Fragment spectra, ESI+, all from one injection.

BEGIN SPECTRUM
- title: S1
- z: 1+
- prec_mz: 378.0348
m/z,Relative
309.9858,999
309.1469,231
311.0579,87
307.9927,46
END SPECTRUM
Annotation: Reads as inorganic or metal-containing ion. This scan alone may not settle the call. Confidence 0.78. Retention 2489 s. CE 35.

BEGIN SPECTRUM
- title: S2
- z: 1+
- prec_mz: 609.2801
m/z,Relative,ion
398.2469,999,C28H32NO+
449.2310,914,
397.2559,598,
448.2448,571,
578.2295,408,
195.1049,175,
437.2898,127,
366.2492,117,
369.2515,98,
436.1744,86,C25H26NO6+ (loss of C8H15NO3)
365.2876,84,
236.1402,74,
196.2113,73,
368.1701,69,C18H26NO7+
577.2082,59,
592.2319,49,
435.2474,40,
593.1375,36,
381.3534,33,
337.2214,31,
561.3411,29,
174.1497,28,
434.1935,26,
224.0873,25,
END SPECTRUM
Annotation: [M+H]+ of C33H40N2O9; best candidate, uncertain: Reserpine, COC(=O)C1C2CC3c4[nH]c5cc(OC)ccc5c4CCN3CC2CC(OC(=O)c2cc(OC)c(OC)c(OC)c2)C1OC. This scan alone may not settle the call. Confidence 0.52. Retention 2490 s. CE 35.
Structure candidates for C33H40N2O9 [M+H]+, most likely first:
Reserpine, COC(=O)C1C2CC3c4[nH]c5cc(OC)ccc5c4CCN3CC2CC(OC(=O)c2cc(OC)c(OC)c(OC)c2)C1OC, p=0.52
Methoserpidine, COC(=O)C1C2CC3c4[nH]c5ccc(OC)cc5c4CCN3CC2CC(OC(=O)c2cc(OC)c(OC)c(OC)c2)C1OC, p=0.07
not listed, p=0.41

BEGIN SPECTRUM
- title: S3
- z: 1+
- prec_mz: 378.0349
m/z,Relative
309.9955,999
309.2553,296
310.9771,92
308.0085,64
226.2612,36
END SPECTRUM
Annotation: Reads as inorganic or metal-containing ion. This scan alone may not settle the call. Confidence 0.78. Retention 2491 s. CE 35.

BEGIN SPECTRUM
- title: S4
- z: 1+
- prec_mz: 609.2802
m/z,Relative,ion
398.2020,999,
449.1907,988,C22H29N2O8+ (loss of C11H12O)
397.2215,597,
448.2162,588,
578.2994,315,
195.0628,151,C5H11N2O6+
366.2100,125,
437.1216,107,C24H21O8+ (loss of C9H20N2O)
369.2230,103,
436.2419,99,
365.2384,88,
368.1984,78,
236.2513,69,
196.1626,60,
577.3484,60,
592.2025,52,
435.2717,39,
237.1879,27,
593.2884,26,
224.2415,24,
336.3297,23,
337.2640,23,
381.2476,22,
174.1107,22,
349.2148,21,
END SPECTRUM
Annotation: [M+H]+ of C33H40N2O9; best candidate, uncertain: Reserpine, COC(=O)C1C2CC3c4[nH]c5cc(OC)ccc5c4CCN3CC2CC(OC(=O)c2cc(OC)c(OC)c(OC)c2)C1OC. This scan alone may not settle the call. Confidence 0.52. Retention 2492 s. CE 35.
Structure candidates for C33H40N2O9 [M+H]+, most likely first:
Reserpine, COC(=O)C1C2CC3c4[nH]c5cc(OC)ccc5c4CCN3CC2CC(OC(=O)c2cc(OC)c(OC)c(OC)c2)C1OC, p=0.52
Methoserpidine, COC(=O)C1C2CC3c4[nH]c5ccc(OC)cc5c4CCN3CC2CC(OC(=O)c2cc(OC)c(OC)c(OC)c2)C1OC, p=0.07
not listed, p=0.41

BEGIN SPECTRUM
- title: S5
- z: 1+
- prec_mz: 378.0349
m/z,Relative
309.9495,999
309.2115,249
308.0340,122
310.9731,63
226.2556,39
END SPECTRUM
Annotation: Reads as inorganic or metal-containing ion. This scan alone may not settle the call. Confidence 0.78. Retention 2493 s. CE 35.

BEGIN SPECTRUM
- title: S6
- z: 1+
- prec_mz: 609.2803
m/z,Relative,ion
398.2086,999,
449.1906,949,C22H29N2O8+ (loss of C11H12O)
448.1870,610,
397.2155,584,
578.2811,341,
195.0689,149,
366.2117,135,C16H32NO8+
437.1600,122,C25H25O7+ (loss of C8H16N2O2)
436.2775,94,
365.1939,92,
369.1770,90,
368.2417,76,C20H34NO5+
236.1048,73,
196.1124,68,C14H14N+
577.3633,63,
592.2254,47,
435.5189,37,
593.3456,34,
174.0978,30,
224.1042,29,
237.2712,28,
337.2795,26,
561.2261,22,
381.2104,21,
END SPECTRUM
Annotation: [M+H]+ of C33H40N2O9; best candidate, uncertain: Reserpine, COC(=O)C1C2CC3c4[nH]c5cc(OC)ccc5c4CCN3CC2CC(OC(=O)c2cc(OC)c(OC)c(OC)c2)C1OC. Confidence 0.56. Retention 2494 s. CE 35.
Structure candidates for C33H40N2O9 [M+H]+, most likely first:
Reserpine, COC(=O)C1C2CC3c4[nH]c5cc(OC)ccc5c4CCN3CC2CC(OC(=O)c2cc(OC)c(OC)c(OC)c2)C1OC, p=0.56
Methoserpidine, COC(=O)C1C2CC3c4[nH]c5ccc(OC)cc5c4CCN3CC2CC(OC(=O)c2cc(OC)c(OC)c(OC)c2)C1OC, p=0.09
not listed, p=0.35

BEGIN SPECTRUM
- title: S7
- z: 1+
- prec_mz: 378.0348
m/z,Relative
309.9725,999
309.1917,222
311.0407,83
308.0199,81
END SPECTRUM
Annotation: Reads as inorganic or metal-containing ion. Confidence 0.80. Retention 2495 s. CE 35.

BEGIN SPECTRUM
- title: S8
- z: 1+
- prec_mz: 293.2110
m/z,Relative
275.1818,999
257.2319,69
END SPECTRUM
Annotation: Best ion formula, uncertain: C18H29O3+. This scan alone may not settle the call. Some main peaks are unassigned, so the spectrum may be mixed. Retention 2496 s. CE 35.

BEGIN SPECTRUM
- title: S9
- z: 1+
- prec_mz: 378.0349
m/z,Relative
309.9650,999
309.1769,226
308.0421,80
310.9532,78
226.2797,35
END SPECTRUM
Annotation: Reads as inorganic or metal-containing ion. Confidence 0.80. Retention 2497 s. CE 35.

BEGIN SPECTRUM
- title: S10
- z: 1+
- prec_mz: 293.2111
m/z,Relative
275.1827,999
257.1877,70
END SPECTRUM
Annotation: Best ion formula, uncertain: C18H29O3+. This scan alone may not settle the call. Some main peaks are unassigned, so the spectrum may be mixed. Retention 2498 s. CE 35.

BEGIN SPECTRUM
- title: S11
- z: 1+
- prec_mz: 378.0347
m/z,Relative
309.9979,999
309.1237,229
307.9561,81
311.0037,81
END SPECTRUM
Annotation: Reads as inorganic or metal-containing ion. This scan alone may not settle the call. Confidence 0.78. Retention 2499 s. CE 35.

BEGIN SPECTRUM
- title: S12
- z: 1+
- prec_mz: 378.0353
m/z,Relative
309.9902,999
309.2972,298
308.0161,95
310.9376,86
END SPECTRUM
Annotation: Reads as inorganic or metal-containing ion. This scan alone may not settle the call. Confidence 0.78. Retention 2500 s. CE 35.

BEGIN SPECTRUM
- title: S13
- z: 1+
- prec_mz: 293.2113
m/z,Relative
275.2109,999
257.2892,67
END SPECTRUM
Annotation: Composition C18H29O3+; not identified further. This scan alone may not settle the call. Some main peaks are unassigned, so the spectrum may be mixed. Retention 2501 s. CE 35.

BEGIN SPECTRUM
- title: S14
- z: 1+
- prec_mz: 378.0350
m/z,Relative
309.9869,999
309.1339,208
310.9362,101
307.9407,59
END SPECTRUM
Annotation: Reads as inorganic or metal-containing ion. Confidence 0.65. Retention 2502 s. CE 35.

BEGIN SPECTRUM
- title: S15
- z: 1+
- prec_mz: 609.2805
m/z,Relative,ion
449.2072,999,
398.1882,998,C30H24N+
448.2292,554,
397.2272,542,C27H29N2O+
578.3298,293,
195.0530,182,
437.2827,124,
366.2351,99,
369.1494,90,C25H21O3+
436.2951,75,
577.6563,66,
236.1355,65,
196.1796,55,
365.2188,55,
368.1416,45,
435.4759,43,
593.2487,40,C32H37N2O9+ (loss of CH4)
592.1842,39,
237.1915,31,
381.2730,26,
174.1679,26,
337.1224,23,
561.2222,22,
367.1449,21,
END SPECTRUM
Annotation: [M+H]+ of C33H40N2O9; best candidate, uncertain: Reserpine, COC(=O)C1C2CC3c4[nH]c5cc(OC)ccc5c4CCN3CC2CC(OC(=O)c2cc(OC)c(OC)c(OC)c2)C1OC. This scan alone may not settle the call. Confidence 0.52. Retention 2503 s. CE 35.
Structure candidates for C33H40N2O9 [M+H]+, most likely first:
Reserpine, COC(=O)C1C2CC3c4[nH]c5cc(OC)ccc5c4CCN3CC2CC(OC(=O)c2cc(OC)c(OC)c(OC)c2)C1OC, p=0.52
Methoserpidine, COC(=O)C1C2CC3c4[nH]c5ccc(OC)cc5c4CCN3CC2CC(OC(=O)c2cc(OC)c(OC)c(OC)c2)C1OC, p=0.07
not listed, p=0.41

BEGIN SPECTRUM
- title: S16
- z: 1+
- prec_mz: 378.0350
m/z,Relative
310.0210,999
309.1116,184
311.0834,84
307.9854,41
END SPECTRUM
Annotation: Reads as inorganic or metal-containing ion. This scan alone may not settle the call. Confidence 0.78. Retention 2504 s. CE 35.

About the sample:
Listed for the study as a whole: Jatropha curcas, blank sample
Acquired on: LTQ-Orbitrap XL (Thermo Fisher Scientific)
This injection: dev stage: stage 4; tissue: fruit; organism: Jatropha curcas
Data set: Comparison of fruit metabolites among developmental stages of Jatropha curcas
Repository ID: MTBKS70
